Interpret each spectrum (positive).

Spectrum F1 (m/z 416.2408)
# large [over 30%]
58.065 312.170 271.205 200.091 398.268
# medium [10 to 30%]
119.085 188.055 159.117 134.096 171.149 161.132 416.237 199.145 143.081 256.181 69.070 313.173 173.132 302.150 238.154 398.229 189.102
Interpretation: Tentative composition C24H34NO5+. A better scan would help confirm this. tR 8.9 min.
Fragment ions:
  58.065 C3H8N+
  69.070 C5H9+
  119.085 C9H11+
  134.096 C9H12N+
  159.117 C12H15+
  161.132 C12H17+
  173.132 C13H17+
  188.055 C7H10NO5+
  200.091 C9H14NO4+
  256.181 C18H24O+•
  271.205 C19H27O+
  302.150 C18H22O4+•

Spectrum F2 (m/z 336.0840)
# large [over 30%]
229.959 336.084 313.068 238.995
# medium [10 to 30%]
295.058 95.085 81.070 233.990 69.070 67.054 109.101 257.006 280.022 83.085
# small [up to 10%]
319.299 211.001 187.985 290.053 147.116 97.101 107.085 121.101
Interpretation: Neutral losses: C4H8 to 280.022. Small ions: 121.101 C9H13+, 109.101 C8H13+, 107.085 C8H11+, 97.101 C7H13+, 95.085 C7H11+, 83.085 C6H11+, 81.070 C6H9+, 69.070 C5H9+, 67.054 C5H7+. tR 8.9 min.

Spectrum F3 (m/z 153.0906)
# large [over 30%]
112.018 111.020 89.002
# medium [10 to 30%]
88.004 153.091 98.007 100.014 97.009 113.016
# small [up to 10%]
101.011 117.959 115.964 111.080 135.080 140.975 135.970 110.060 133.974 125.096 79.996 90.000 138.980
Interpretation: The ion is C9H13O2+. A better scan would help confirm this. Some main peaks are unassigned, so the spectrum may be mixed. tR 8.9 min.

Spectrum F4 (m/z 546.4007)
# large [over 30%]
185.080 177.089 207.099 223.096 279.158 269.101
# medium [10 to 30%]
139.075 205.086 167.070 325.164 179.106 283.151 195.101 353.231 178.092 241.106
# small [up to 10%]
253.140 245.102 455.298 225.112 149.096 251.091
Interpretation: Tentative composition C29H56NO8+. tR 8.9 min.
Fragment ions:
  139.075 C8H11O2+
  149.096 C10H13O+
  167.070 C9H11O3+
  179.106 C11H15O2+
  185.080 C9H13O4+
  195.101 C11H15O3+
  205.086 C12H13O3+
  223.096 C12H15O4+
  225.112 C12H17O4+
  241.106 C12H17O5+
  245.102 C11H17O6+
  251.091 C13H15O5+
  269.101 C13H17O6+
  279.158 C16H23O4+

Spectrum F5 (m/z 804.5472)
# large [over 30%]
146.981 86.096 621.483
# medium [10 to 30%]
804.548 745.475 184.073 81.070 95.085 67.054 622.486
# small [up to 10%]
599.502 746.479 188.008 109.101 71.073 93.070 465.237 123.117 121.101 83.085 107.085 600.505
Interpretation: Tentatively the lipid PC 36:4 (C44H80NO8P, [M+Na]+). tR 8.9 min.
Fragment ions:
  67.054 C5H7+
  81.070 C6H9+
  86.096 C5H12N+
  95.085 C7H11+
  109.101 C8H13+
  146.981 C2H5NaO4P+
  188.008 C4H8NNaO4P+
  745.475 C41H71NaO8P+ (C3H9N lost)
  804.548 C44H80NNaO8P+ precursor

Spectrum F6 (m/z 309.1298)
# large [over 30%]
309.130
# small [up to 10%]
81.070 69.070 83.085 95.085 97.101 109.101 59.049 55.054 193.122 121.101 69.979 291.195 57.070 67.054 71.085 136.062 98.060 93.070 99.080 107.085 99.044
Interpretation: C14H22NaO6+; most likely C14H22O6 as [M+Na]+. No structure assigned. tR 9.0 min.
Fragment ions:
  55.054 C4H7+
  57.070 C4H9+
  59.049 C3H7O+
  67.054 C5H7+
  69.070 C5H9+
  71.085 C5H11+
  81.070 C6H9+
  83.085 C6H11+
  93.070 C7H9+
  95.085 C7H11+
  97.101 C7H13+
  99.044 C5H7O2+
  99.080 C6H11O+
  107.085 C8H11+
  109.101 C8H13+
  121.101 C9H13+
  193.122 C12H17O2+
  309.130 C14H22NaO6+ precursor

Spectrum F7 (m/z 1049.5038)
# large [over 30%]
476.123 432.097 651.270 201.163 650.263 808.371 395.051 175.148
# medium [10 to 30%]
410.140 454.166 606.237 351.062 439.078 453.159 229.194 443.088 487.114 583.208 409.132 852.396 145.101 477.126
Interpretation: Small ions: 145.101 C11H13+. tR 9.0 min.

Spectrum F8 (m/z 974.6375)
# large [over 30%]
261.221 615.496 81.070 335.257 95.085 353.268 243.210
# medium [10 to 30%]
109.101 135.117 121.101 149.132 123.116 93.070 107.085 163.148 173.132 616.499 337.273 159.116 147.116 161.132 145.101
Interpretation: Small ions: 173.132 C13H17+, 163.148 C12H19+, 161.132 C12H17+, 159.116 C12H15+, 149.132 C11H17+, 147.116 C11H15+, 145.101 C11H13+, 135.117 C10H15+, 123.116 C9H15+, 121.101 C9H13+, 109.101 C8H13+, 107.085 C8H11+, 95.085 C7H11+, 93.070 C7H9+, 81.070 C6H9+. tR 9.0 min.

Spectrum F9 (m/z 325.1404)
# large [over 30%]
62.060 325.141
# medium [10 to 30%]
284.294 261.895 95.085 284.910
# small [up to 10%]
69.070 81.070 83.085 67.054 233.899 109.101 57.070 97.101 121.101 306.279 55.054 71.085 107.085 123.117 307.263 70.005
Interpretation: Tentative composition C18H22NaO4+. Another ion of the same compound would help confirm this. Some main peaks are unassigned, so the spectrum may be mixed. tR 9.0 min.

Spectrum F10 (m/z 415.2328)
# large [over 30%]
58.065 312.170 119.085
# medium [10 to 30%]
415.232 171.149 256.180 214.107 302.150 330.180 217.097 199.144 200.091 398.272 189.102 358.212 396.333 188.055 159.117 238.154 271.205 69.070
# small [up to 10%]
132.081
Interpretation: [M+H]+ of C22H30N4O4; a weak lead is Tentoxin, CC(C)CC1NC(=O)C(C)N(C)C(=O)CNC(=O)C(=Cc2ccccc2)N(C)C1=O or something close to it. tR 9.0 min.
Chance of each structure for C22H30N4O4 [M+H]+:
  0.69 Tentoxin, CC(C)CC1NC(=O)C(C)N(C)C(=O)CNC(=O)C(=Cc2ccccc2)N(C)C1=O
  0.03 CC(C)CC1NC(=O)C(=Cc2ccccc2)N(C)C(=O)CNC(=O)C(C)N(C)C1=O
  0.28 something else
Fragment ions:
  58.065 C3H8N+
  69.070 C5H9+
  119.085 C9H11+
  132.081 C9H10N+
  159.117 C12H15+
  171.149 C9H19N2O+
  189.102 C11H13N2O+
  199.144 C10H19N2O2+
  200.091 C9H14NO4+
  214.107 C10H16NO4+
  217.097 C12H13N2O2+
  238.154 C12H20N3O2+
  256.180 C16H22N3+
  271.205 C19H27O+
  302.150 C16H20N3O3+
  312.170 C18H22N3O2+
  330.180 C18H24N3O3+ (C4H7NO lost)
  358.212 C20H28N3O3+ (C2H3NO lost)
  415.232 C22H31N4O4+ precursor

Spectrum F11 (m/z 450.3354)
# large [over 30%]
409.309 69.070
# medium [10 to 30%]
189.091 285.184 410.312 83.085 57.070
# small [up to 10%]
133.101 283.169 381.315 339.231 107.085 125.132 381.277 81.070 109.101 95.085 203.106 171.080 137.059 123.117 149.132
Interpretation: Candidate ion formulas, none certain: C30H44NO2+ 0.83. If C30H44NO2+: fragment formulas: 409.309 C28H41O2+, 381.315 C27H41O+, 339.231 C23H31O2+, 285.184 C19H25O2+, 283.169 C19H23O2+, 203.106 C13H15O2+, 189.091 C12H13O2+, 171.080 C12H11O+, 137.059 C8H9O2+, 133.101 C10H13+, 125.132 C9H17+, 109.101 C8H13+, 107.085 C8H11+, 95.085 C7H11+, 83.085 C6H11+, 81.070 C6H9+, 69.070 C5H9+, 57.070 C4H9+. tR 9.0 min.

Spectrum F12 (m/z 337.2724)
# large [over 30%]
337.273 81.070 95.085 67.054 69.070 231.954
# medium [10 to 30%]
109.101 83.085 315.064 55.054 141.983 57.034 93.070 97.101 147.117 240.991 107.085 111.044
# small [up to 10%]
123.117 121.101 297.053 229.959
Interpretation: Tentatively the lipid MG 18:2 (C21H38O4, [M+H-H2O]+). tR 9.0 min.
Fragment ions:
  55.054 C4H7+
  57.034 C3H5O+
  67.054 C5H7+
  69.070 C5H9+
  81.070 C6H9+
  83.085 C6H11+
  93.070 C7H9+
  95.085 C7H11+
  97.101 C7H13+
  107.085 C8H11+
  109.101 C8H13+
  111.044 C6H7O2+
  121.101 C9H13+
  123.117 C9H15+
  147.117 C11H15+
  337.273 C21H37O3+ precursor

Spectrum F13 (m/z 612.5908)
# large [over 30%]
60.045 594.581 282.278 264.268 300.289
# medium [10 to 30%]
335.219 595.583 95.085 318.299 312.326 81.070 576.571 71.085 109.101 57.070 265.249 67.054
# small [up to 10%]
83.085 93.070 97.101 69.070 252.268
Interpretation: Tentatively the lipid Cer 38:0;O3 (C38H77NO4, [M+H]+). tR 9.1 min.
Fragment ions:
  57.070 C4H9+
  60.045 C2H6NO+
  67.054 C5H7+
  69.070 C5H9+
  71.085 C5H11+
  81.070 C6H9+
  83.085 C6H11+
  93.070 C7H9+
  95.085 C7H11+
  97.101 C7H13+
  109.101 C8H13+
  252.268 C17H34N+
  264.268 C18H34N+
  282.278 C18H36NO+
  300.289 C18H38NO2+
  312.326 C20H42NO+
  318.299 C18H40NO3+
  576.571 C38H74NO2+ (2 H2O lost)
  594.581 C38H76NO3+ (H2O lost)

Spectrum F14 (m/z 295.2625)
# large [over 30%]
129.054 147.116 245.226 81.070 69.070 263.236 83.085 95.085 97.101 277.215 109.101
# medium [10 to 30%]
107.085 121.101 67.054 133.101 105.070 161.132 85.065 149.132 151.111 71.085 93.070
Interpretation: The ion is C19H35O2+. tR 9.1 min.
Fragment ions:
  67.054 C5H7+
  69.070 C5H9+
  71.085 C5H11+
  81.070 C6H9+
  83.085 C6H11+
  85.065 C5H9O+
  93.070 C7H9+
  95.085 C7H11+
  97.101 C7H13+
  105.070 C8H9+
  107.085 C8H11+
  109.101 C8H13+
  121.101 C9H13+
  133.101 C10H13+
  147.116 C11H15+
  149.132 C11H17+
  151.111 C10H15O+
  161.132 C12H17+
  245.226 C18H29+ (CH6O2 lost)
  263.236 C18H31O+ (CH4O lost)

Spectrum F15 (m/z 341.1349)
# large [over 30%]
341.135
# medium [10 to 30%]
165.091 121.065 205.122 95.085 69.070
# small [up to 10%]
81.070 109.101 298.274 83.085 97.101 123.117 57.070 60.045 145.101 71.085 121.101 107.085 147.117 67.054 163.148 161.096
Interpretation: Tentative composition C18H22NaO5+. A better scan would help confirm this. tR 9.1 min.
Chance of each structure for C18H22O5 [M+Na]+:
  0.12 Zearalenone, CC1CCCC(=O)CCCC=Cc2cc(O)cc(O)c2C(=O)O1
  0.88 something else
Fragment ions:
  57.070 C4H9+
  67.054 C5H7+
  69.070 C5H9+
  71.085 C5H11+
  81.070 C6H9+
  83.085 C6H11+
  95.085 C7H11+
  97.101 C7H13+
  107.085 C8H11+
  109.101 C8H13+
  121.065 C8H9O+
  121.101 C9H13+
  123.117 C9H15+
  145.101 C11H13+
  147.117 C11H15+
  161.096 C11H13O+
  163.148 C12H19+
  165.091 C10H13O2+
  205.122 C13H17O2+
  341.135 C18H22NaO5+ precursor

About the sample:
Sample origin: Alternaria
MS platform: Q Exactive
Preparation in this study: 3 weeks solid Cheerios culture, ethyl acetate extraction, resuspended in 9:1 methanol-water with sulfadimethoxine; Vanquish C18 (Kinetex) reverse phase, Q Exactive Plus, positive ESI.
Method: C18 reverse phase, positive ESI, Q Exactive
Material: fungal culture extract
Extract: ethyl acetate
Time: 3 weeks
Project: Chemical and Genetic Fungal Diversity
Accession: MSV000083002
